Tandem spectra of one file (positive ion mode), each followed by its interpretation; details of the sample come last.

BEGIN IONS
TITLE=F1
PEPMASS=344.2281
70.066 36
72.082 14
84.044 11
86.097 28
89.060 100 C4H9O2+
110.071 20
120.082 9
130.087 27
133.086 49 C6H13O3+
136.076 13
307.724 10
327.199 28
END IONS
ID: Best ion formula, uncertain: C14H34NO8+. This spectrum alone may not be enough to confirm it. Energy setting: 27.5.

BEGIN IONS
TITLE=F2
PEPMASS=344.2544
55.055 5 C4H7+
69.071 4 C5H9+
72.081 75 C4H10N+
86.097 100 C5H12N+
185.165 26 C10H21N2O+
213.160 17 C11H21N2O2+
214.836 5
END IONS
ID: Tentatively Val-Leu-Ile, CCC(C)C(NC(=O)C(CC(C)C)NC(=O)C(N)C(C)C)C(=O)O or a related isomer (C17H33N3O4, [M+H]+). Class: Polypeptides. Energy setting: 27.5.
Ranked candidates for C17H33N3O4 [M+H]+: Val-Ile-Ile, CCC(C)C(NC(=O)C(NC(=O)C(N)C(C)C)C(C)CC)C(=O)O 0.06; Val-Ile-Leu, CCC(C)C(NC(=O)C(N)C(C)C)C(=O)NC(CC(C)C)C(=O)O 0.04; Val-Leu-Ile, CCC(C)C(NC(=O)C(CC(C)C)NC(=O)C(N)C(C)C)C(=O)O 0.03; not listed 0.87

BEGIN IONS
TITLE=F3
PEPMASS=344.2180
72.081 9 C4H10N+
86.097 100 C5H12N+
128.107 7 C7H14NO+
189.123 16 C8H17N2O3+
END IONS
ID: Best ion formula, uncertain: C16H30N3O5+. Energy setting: 27.5.

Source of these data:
Species named by the depositors: Physcomitrium patens
Instrument: Q Exactive
Data set: Reference metabolome of Physcomitrium patens, several tissues, redundant spectra removed
